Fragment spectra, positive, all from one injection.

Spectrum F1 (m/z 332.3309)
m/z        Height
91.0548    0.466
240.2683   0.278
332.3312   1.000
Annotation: [M]+ of C23H42N; a weak lead is Benzyl-dimethyl-tetradecylammonium, CCCCCCCCCCCCCC[N+](C)(C)Cc1ccccc1 or something close to it. Likely class: Benzene and substituted derivatives. Confidence 0.61. Elutes at 720 s.
Ranked candidates: Benzyl-dimethyl-tetradecylammonium, CCCCCCCCCCCCCC[N+](C)(C)Cc1ccccc1 as [M]+: 0.61 | Piptamine(antibiotic), CCCCCCCCCCCCCCCN(C)Cc1ccccc1 as [M+H]+: 0.03 | none of these: 0.36
Peak assignments: 91.0548 C7H7+ | 240.2683 C16H34N+ (loss of C7H8) | 332.3312 C23H42N+ precursor

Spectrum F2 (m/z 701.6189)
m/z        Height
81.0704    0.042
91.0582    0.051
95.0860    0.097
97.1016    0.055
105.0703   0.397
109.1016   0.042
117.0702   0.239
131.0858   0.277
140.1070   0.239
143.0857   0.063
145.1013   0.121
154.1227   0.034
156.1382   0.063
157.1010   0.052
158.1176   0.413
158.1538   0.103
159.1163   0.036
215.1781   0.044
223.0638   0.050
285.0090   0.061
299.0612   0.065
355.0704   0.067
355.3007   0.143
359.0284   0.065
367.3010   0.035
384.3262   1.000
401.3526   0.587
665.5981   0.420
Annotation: [M+H]+ of C44H80N2O4; a weak lead is CCCCCCC(O)CCCCCCCCCCC(=O)NCc1cccc(CNC(=O)CCCCCCCCCCC(O)CCCCCC)c1 or something close to it. Confidence 0.50. Elutes at 721 s.
Ranked candidates for C44H80N2O4 [M+H]+: CCCCCCC(O)CCCCCCCCCCC(=O)NCc1cccc(CNC(=O)CCCCCCCCCCC(O)CCCCCC)c1: 0.50 | none of these: 0.50
Peak assignments: 81.0704 C6H9+ | 95.0860 C7H11+ | 97.1016 C7H13+ | 105.0703 C8H9+ | 109.1016 C8H13+ | 117.0702 C9H9+ | 131.0858 C10H11+ | 140.1070 C8H14NO+ | 143.0857 C11H11+ | 145.1013 C11H13+ | 156.1382 C9H18NO+ | 157.1010 C12H13+ | 158.1176 C8H16NO2+ | 158.1538 C9H20NO+ | 355.3007 C25H39O+ | 384.3262 C26H42NO+ | 401.3526 C26H45N2O+ | 665.5981 C44H77N2O2+ (loss of 2 H2O)

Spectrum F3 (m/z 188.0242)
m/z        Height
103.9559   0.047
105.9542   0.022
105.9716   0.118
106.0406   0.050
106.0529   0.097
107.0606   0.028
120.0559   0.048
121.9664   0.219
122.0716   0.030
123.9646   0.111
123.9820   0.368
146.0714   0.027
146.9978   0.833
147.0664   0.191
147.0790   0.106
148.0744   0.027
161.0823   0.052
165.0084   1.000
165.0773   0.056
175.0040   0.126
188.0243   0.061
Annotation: Reads as iron adduct ion (FeC5H12N2O2+). This scan alone may not settle the call. Confidence 0.79. Elutes at 723 s.

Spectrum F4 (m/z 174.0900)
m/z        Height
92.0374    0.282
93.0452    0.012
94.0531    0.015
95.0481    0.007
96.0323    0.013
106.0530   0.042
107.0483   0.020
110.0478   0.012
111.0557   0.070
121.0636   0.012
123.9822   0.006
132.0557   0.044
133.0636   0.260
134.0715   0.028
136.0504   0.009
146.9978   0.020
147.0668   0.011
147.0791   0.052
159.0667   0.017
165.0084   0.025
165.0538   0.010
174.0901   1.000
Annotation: Precursor loses HCN to 147.0791. Fragments with one fitting formula: 159.0667 C8H7N4+, 134.0715 C7H8N3+, 132.0557 C7H6N3+. Elutes at 724 s.

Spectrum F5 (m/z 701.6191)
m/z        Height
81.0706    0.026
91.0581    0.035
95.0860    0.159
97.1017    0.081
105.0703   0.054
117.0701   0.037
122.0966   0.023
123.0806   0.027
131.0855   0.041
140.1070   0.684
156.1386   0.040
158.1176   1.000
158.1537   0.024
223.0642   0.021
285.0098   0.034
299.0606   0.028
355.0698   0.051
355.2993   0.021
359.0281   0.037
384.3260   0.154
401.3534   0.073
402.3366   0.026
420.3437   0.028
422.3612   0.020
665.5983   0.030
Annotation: Ion C44H81N2O4+, likely [M+H]+ of C44H80N2O4; structure open. Confidence 0.80. Elutes at 726 s.
Ranked candidates for C44H80N2O4 [M+H]+: CCCCCCCCCCCCCCC(O)CCC(=O)NCc1cccc(CNC(=O)CCC(O)CCCCCCCCCCCCCC)c1: 0.14 | CCCCCCCCCCCCCCC(O)CCC(=O)NCc1ccc(CNC(=O)CCC(O)CCCCCCCCCCCCCC)cc1: 0.06 | CCCCCCC(O)CCCCCCCCCCC(=O)NCc1cccc(CNC(=O)CCCCCCCCCCC(O)CCCCCC)c1: 0.04 | CCCCCCCCCCCCCCC(O)CCC(=O)NCc1ccccc1CNC(=O)CCC(O)CCCCCCCCCCCCCC: 0.04 | none of these: 0.72
Peak assignments: 95.0860 C7H11+ | 97.1017 C7H13+ | 105.0703 C8H9+ | 131.0855 C10H11+ | 140.1070 C8H14NO+ | 158.1176 C8H16NO2+ | 384.3260 C26H42NO+ | 401.3534 C26H45N2O+

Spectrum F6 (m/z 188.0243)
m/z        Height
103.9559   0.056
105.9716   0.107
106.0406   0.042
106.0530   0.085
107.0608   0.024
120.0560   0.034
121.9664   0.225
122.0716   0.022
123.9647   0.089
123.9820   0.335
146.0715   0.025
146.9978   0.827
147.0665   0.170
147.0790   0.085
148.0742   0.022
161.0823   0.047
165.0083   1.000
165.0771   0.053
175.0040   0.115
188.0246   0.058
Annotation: Reads as iron adduct ion (FeC5H12N2O2+). This scan alone may not settle the call. Confidence 0.79. Elutes at 729 s.

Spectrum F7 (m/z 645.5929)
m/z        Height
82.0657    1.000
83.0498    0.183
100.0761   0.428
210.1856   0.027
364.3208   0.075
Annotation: Ion formula probably C41H77N2O3+. Confidence 0.57. Elutes at 729 s.
Ranked candidates for C41H76N2O3 [M+H]+: CCCCCCCCC=CCCCCCCCC(=O)NC(CCC(C)=O)NC(=O)CCCCCCCC=CCCCCCCCC (in silico): 0.14 | none of these: 0.86
Peak assignments: 82.0657 C5H8N+ | 83.0498 C5H7O+ | 100.0761 C5H10NO+ | 364.3208 C23H42NO2+

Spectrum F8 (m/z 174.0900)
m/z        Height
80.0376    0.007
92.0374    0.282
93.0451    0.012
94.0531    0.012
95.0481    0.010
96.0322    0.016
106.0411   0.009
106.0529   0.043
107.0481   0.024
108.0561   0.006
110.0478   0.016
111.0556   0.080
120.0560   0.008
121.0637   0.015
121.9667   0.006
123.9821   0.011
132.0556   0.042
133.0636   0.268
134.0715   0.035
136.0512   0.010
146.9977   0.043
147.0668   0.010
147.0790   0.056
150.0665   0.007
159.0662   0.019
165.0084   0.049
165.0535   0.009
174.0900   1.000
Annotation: Precursor loses HCN to 147.0790. Fragments with one fitting formula: 134.0715 C7H8N3+, 132.0556 C7H6N3+. Elutes at 730 s.

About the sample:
Source given for the study: environmental samples
Mass spectrometer: Q Exactive
Preparation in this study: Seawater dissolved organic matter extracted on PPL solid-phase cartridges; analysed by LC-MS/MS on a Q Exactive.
Sample metadata: material: seawater dissolved organic matter (PPL extract); setting: coastal survey (MBHUI); extract: PPL solid phase extraction
Project: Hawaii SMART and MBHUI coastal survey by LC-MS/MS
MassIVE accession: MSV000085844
